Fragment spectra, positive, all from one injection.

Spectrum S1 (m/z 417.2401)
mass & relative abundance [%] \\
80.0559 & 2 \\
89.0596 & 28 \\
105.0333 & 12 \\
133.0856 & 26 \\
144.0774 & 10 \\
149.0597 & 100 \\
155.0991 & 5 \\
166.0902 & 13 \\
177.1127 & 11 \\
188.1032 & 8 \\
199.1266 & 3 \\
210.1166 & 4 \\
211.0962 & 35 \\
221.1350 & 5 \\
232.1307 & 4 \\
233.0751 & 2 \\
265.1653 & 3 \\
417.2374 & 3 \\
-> Tentative formulas, best first: C21H38O6P+ (75% of fragment height). If right, neutral C21H37O6P, [M+H]+. Assuming C21H38O6P+: assigned ions: 149.0597 C9H9O2+, 105.0333 C7H5O+. Elutes at 3.1 min.

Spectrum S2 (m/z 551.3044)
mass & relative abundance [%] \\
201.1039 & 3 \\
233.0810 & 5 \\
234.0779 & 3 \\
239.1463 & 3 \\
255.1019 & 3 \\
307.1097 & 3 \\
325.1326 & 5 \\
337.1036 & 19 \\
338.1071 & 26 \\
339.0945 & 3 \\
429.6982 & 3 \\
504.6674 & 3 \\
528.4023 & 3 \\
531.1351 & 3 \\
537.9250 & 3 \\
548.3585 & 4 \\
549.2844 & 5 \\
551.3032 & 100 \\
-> Composition C24H48NaO12+; not identified further. This ion alone may not settle the call. Elutes at 3.5 min.

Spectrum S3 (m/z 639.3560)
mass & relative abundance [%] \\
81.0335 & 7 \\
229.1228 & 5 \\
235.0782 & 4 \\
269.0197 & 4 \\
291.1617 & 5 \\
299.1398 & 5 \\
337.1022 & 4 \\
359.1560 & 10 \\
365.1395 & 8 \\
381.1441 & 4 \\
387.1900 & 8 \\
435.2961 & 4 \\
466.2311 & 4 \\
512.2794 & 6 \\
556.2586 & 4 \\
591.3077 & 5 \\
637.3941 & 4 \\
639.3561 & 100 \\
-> Composition C28H56NaO14+; not identified further. This ion alone may not settle the call. Elutes at 3.7 min.

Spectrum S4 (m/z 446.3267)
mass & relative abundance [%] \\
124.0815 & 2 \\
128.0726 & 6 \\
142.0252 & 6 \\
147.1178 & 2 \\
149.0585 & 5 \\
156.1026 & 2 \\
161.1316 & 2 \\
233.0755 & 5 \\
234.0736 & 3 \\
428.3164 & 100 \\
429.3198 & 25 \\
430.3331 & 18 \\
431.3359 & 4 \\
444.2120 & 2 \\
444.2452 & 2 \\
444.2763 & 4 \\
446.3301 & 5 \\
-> Composition C27H44NO4+; not identified further. A better scan would help confirm this. (p = 0.97). Elutes at 3.7 min.
Peak formulas, by exact mass: 446.3301 C27H44NO4+ (precursor); 428.3164 C27H42NO3+ (H2O lost); 149.0585 C9H9O2+

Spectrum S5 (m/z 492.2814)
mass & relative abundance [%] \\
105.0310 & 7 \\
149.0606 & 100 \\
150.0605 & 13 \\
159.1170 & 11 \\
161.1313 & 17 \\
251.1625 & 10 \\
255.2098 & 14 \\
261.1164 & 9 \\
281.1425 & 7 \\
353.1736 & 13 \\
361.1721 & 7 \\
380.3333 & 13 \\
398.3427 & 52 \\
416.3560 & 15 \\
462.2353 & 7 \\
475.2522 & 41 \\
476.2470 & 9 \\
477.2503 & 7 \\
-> Small ions: 159.1170 C12H15+. Elutes at 3.8 min.

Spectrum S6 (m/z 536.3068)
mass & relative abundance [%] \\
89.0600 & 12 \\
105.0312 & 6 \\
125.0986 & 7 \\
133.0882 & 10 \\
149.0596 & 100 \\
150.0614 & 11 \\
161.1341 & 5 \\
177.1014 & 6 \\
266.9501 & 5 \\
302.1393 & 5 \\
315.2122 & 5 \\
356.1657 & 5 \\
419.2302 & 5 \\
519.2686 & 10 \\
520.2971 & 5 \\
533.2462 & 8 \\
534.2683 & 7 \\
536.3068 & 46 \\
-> Ion formula probably C25H46NO11+. (p = 0.82). Elutes at 3.8 min.
Peak formulas, by exact mass: 536.3068 C25H46NO11+ (precursor); 149.0596 C9H9O2+; 89.0600 C4H9O2+

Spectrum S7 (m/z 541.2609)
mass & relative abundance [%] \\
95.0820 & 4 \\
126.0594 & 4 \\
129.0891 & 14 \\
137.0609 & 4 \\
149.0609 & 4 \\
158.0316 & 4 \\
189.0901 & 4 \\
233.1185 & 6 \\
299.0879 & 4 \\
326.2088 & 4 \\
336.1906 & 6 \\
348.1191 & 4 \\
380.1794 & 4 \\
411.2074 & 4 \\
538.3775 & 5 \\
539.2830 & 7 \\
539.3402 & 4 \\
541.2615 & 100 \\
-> Ion formula probably C25H42NaO11+. This ion alone may not settle the call. Elutes at 3.8 min.

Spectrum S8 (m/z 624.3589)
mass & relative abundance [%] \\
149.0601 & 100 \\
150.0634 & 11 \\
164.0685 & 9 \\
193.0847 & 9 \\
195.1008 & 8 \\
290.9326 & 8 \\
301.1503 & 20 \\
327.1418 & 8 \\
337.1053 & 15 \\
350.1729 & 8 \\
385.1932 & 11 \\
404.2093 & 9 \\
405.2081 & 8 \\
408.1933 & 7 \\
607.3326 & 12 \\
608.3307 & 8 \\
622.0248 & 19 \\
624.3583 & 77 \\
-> Mass differences fit NH3 to 607.3326. Elutes at 3.9 min.

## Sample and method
Sample origin: Homo sapiens
Instrument: maXis
Material: feces
Study: Danone fermentation study
Accession: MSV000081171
